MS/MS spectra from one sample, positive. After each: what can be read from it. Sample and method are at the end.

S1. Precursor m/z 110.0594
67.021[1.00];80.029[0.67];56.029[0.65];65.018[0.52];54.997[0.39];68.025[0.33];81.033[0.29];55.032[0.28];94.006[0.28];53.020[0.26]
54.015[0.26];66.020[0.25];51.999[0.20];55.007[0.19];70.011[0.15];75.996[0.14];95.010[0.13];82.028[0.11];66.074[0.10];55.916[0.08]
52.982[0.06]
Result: Tentative composition C6H8NO+. Some main peaks are unassigned, so the spectrum may be mixed. tR 0.4 min.

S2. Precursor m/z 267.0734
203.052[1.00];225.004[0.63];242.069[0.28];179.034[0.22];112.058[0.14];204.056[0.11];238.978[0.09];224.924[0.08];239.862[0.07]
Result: Tentative composition C10H16N2NaO3S+. This scan alone may not settle the call. tR 0.4 min.

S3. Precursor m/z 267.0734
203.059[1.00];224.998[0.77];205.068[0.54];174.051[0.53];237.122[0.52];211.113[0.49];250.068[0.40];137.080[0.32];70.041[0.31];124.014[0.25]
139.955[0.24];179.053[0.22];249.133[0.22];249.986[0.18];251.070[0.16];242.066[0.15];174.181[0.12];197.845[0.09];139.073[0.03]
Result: Tentative composition C10H16N2NaO3S+. This scan alone may not settle the call. tR 0.4 min.

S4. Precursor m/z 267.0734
82.986[1.00];57.048[0.55];98.984[0.44];148.082[0.30];151.098[0.29];112.984[0.24];220.970[0.24];121.022[0.23];86.072[0.20];125.960[0.19] C2HNNaO2S+ (C8H15NO lost)
166.968[0.18];113.080[0.18];109.049[0.16];135.075[0.16] C4H11N2O3+ (C6H5NaS lost);123.050[0.15];160.054[0.14];81.937[0.14];169.031[0.09] C8H9O2S+ (C2H7N2NaO lost);81.023[0.06]
Result: Tentative composition C10H16N2NaO3S+. This scan alone may not settle the call. Confidence 0.63. tR 0.4 min.
Ranked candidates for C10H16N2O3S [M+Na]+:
- 0.22 Cyclo(L-Pro-OMet), C[S+]([O-])CCC1NC(=O)C2CCCN2C1=O
- 0.78 none of these

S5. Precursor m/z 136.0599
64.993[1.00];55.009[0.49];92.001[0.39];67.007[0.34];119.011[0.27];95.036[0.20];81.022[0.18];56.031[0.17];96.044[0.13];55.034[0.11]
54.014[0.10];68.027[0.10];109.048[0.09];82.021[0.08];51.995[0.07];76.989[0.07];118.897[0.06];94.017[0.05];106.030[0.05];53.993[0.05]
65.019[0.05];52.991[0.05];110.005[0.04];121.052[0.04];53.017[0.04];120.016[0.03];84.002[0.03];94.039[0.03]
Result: Tentative composition C5H6N5+. This scan alone may not settle the call. Some main peaks are unassigned, so the spectrum may be mixed. tR 0.4 min.

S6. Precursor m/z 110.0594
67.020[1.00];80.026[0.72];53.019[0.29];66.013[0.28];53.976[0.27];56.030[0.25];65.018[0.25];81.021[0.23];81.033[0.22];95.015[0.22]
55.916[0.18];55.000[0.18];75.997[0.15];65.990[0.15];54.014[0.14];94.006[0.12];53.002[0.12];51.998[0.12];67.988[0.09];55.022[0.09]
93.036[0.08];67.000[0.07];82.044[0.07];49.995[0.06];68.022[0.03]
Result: C6H8NO+; most likely C6H7NO as [M+H]+. No structure assigned. Some main peaks are unassigned, so the spectrum may be mixed. tR 0.4 min.

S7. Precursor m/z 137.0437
55.029[1.00] C2H3N2+ (C3H2N2O lost);109.078[0.28];65.013[0.26] C3HN2+ (C2H4N2O lost);56.051[0.24];92.023[0.17] C4H2N3+ (CH3NO lost);110.035[0.13] C4H4N3O+ (HCN lost);68.049[0.13];51.024[0.12];92.048[0.12];57.052[0.11]
119.035[0.11] C5H3N4+ (H2O lost);95.060[0.10];67.031[0.10];96.069[0.09];81.049[0.09];52.029[0.08];56.034[0.08];55.935[0.07];69.060[0.06];82.037[0.06]
94.066[0.06];120.020[0.06];54.033[0.06] C3H4N+ (C2HN3O lost);97.049[0.05];54.045[0.05];107.058[0.04];81.032[0.04];121.019[0.04]
Result: Tentatively Allopurinol, Oc1ncnc2n[nH]cc12 (C5H4N4O, [M+H]+). This scan alone may not settle the call. Confidence 0.52. tR 0.5 min.
Ranked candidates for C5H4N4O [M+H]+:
- 0.52 Allopurinol, Oc1ncnc2n[nH]cc12
- 0.07 2-hydroxytriazolo[4,5-c]pyridine, On1nc2ccncc2n1
- 0.07 8H-purin-2-ol, Oc1ncc2c(n1)=NCN=2
- 0.34 none of these

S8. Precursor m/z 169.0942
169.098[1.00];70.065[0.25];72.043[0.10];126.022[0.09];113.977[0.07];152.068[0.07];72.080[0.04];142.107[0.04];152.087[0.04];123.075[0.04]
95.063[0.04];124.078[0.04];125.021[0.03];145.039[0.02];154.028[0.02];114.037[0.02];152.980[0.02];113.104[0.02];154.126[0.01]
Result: Losses from the precursor: NH3 to 152.068. Small ions: 72.080 C4H10N+, 72.043 C3H6NO+, 70.065 C4H8N+. No formula scored well. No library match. tR 0.5 min.

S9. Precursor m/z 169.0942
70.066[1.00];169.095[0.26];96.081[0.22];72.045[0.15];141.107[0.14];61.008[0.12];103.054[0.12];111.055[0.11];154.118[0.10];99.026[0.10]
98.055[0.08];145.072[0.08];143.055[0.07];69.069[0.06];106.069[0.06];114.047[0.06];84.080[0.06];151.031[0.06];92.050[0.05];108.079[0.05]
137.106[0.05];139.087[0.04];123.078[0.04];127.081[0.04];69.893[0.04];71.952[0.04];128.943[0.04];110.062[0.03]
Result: Small ions: 96.081 C6H10N+, 84.080 C5H10N+, 72.045 C3H6NO+, 70.066 C4H8N+, 69.069 C5H9+. No formula scored well. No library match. tR 0.5 min.

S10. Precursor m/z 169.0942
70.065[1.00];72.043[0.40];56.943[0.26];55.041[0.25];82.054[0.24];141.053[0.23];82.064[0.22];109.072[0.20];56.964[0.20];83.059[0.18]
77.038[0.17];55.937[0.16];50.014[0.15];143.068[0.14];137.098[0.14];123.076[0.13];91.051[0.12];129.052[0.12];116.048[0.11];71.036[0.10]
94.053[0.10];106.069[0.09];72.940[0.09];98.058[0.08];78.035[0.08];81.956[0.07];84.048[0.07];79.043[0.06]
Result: Small ions: 72.043 C3H6NO+, 70.065 C4H8N+. No formula scored well. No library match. tR 0.5 min.

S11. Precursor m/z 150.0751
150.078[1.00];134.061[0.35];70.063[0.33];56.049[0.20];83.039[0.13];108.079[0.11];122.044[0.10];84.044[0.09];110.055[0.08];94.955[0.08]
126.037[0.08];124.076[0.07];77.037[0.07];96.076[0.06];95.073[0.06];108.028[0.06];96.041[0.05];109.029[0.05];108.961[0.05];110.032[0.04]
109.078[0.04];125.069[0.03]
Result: Losses from the precursor: C2H4 to 122.044, C3H6 to 108.028. Small ions: 56.049 C3H6N+. No formula scored well. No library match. tR 0.5 min.

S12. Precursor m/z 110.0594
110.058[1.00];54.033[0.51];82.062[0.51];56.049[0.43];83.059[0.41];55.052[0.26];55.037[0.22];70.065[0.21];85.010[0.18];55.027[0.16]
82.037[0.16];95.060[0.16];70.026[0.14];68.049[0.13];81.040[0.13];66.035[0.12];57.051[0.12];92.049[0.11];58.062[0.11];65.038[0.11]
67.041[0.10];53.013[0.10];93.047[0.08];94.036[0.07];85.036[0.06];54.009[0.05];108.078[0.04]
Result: C6H8NO+; most likely C6H7NO as [M+H]+. No structure assigned. tR 0.5 min.

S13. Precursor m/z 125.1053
109.075[1.00] C6H9N2+ (CH4 lost);56.050[0.39] C3H6N+ (C4H7N lost);82.051[0.32];54.034[0.13] C3H4N+ (C4H9N lost);81.051[0.09];81.043[0.09] C4H5N2+ (C3H8 lost);55.054[0.08] C4H7+ (C3H6N2 lost);70.065[0.07] C4H8N+ (C3H5N lost);83.061[0.06] C4H7N2+ (C3H6 lost);55.041[0.05]
110.077[0.04];57.053[0.03];69.042[0.03];111.083[0.02];52.016[0.02]
Result: Tentative composition C7H13N2+. Confidence 0.68. tR 0.5 min.

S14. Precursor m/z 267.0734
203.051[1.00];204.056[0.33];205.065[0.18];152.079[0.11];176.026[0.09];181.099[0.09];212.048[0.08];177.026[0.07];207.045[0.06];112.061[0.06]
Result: Tentative composition C10H16N2NaO3S+. This scan alone may not settle the call. tR 0.5 min.

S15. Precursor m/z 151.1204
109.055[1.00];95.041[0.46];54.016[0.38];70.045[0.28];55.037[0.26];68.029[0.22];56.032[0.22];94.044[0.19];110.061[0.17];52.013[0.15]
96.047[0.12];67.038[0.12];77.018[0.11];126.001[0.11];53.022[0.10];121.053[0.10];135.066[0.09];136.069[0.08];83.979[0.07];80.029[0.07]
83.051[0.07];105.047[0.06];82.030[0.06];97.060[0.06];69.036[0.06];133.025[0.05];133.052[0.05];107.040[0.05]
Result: No formula scored well. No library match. tR 0.6 min.

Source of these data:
Source: Antarctic bacteria
MS platform: Agilent QTOF
Study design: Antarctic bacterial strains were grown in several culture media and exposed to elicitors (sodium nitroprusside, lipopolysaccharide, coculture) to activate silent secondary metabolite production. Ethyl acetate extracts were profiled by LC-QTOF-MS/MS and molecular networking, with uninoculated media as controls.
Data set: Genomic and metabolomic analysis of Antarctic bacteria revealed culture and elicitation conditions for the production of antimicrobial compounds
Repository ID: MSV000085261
